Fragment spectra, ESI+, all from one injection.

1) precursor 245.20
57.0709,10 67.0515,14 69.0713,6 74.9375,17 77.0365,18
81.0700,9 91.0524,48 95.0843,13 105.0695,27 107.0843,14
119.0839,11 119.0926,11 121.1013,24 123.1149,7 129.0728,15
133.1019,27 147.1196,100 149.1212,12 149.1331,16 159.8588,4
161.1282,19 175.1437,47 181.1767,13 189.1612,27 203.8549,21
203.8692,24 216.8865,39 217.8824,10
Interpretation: Reads as inorganic or metal-containing ion. This scan alone may not settle the call. Confidence 0.78. RT 18.3 min.

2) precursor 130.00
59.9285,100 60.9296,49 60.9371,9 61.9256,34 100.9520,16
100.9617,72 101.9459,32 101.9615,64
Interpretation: Reads as inorganic or metal-containing ion. This scan alone may not settle the call. Confidence 0.78. RT 18.2 min.

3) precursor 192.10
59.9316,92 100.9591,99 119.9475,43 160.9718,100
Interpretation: Reads as inorganic or metal-containing ion. This scan alone may not settle the call. Confidence 0.78. RT 18.2 min.

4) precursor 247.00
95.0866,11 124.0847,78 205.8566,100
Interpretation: Reads as inorganic or metal-containing ion. This scan alone may not settle the call. Confidence 0.78. RT 18.3 min.

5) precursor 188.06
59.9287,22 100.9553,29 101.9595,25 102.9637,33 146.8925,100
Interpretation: Reads as inorganic or metal-containing ion. This scan alone may not settle the call. Confidence 0.78. RT 18.3 min.

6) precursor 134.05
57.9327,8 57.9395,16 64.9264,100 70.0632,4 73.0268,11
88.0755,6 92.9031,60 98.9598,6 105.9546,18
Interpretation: Reads as inorganic or metal-containing ion. Confidence 0.80. RT 18.2 min.

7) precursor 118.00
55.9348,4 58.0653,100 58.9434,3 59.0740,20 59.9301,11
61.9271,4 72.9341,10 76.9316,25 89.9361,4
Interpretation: Reads as inorganic or metal-containing ion. This scan alone may not settle the call. Confidence 0.78. RT 18.2 min.

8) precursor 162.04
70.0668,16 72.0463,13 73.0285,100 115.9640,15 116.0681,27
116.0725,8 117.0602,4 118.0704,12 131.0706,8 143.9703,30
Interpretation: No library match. No formula scored well. By mass alone: 73.0285 C3H5O2+. RT 18.2 min.

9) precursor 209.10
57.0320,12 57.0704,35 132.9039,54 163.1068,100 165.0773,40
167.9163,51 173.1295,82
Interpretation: Reads as inorganic or metal-containing ion. This scan alone may not settle the call. Confidence 0.78. RT 18.3 min.

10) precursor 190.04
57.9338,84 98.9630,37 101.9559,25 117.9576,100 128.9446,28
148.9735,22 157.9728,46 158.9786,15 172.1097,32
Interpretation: Reads as inorganic or metal-containing ion. Confidence 0.80. RT 18.3 min.

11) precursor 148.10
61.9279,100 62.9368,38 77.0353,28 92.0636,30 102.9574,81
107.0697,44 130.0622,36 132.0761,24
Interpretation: Reads as inorganic or metal-containing ion. This scan alone may not settle the call. Confidence 0.78. RT 18.2 min.

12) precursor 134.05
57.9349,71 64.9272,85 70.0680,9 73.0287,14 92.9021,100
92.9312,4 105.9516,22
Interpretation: Reads as inorganic or metal-containing ion. Confidence 0.80. RT 18.3 min.

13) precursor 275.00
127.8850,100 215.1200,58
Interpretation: Reads as inorganic or metal-containing ion. This scan alone may not settle the call. Confidence 0.78. RT 18.3 min.

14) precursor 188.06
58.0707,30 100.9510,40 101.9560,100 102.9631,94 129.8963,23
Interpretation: Reads as inorganic or metal-containing ion. This scan alone may not settle the call. Confidence 0.78. RT 18.2 min.

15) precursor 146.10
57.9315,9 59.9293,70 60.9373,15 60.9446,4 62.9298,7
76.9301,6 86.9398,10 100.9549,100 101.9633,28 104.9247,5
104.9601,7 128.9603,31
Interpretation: Reads as inorganic or metal-containing ion. Confidence 0.80. RT 18.2 min.

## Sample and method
Sample origin: Mus musculus
MS platform: ABI Sciex 5600 TripleTOF
Preparation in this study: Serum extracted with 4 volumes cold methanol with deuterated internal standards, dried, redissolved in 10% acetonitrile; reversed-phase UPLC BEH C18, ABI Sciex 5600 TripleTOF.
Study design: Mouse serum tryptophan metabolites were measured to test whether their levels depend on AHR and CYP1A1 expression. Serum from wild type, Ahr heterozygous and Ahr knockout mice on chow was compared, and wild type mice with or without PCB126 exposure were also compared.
Sample: genotype: wild type; treatment: none (chow diet); material: serum; chromatography: Reversed phase; ACQUITY UPLC BEH C18 (100 x 2.1mm,1.7um)
Data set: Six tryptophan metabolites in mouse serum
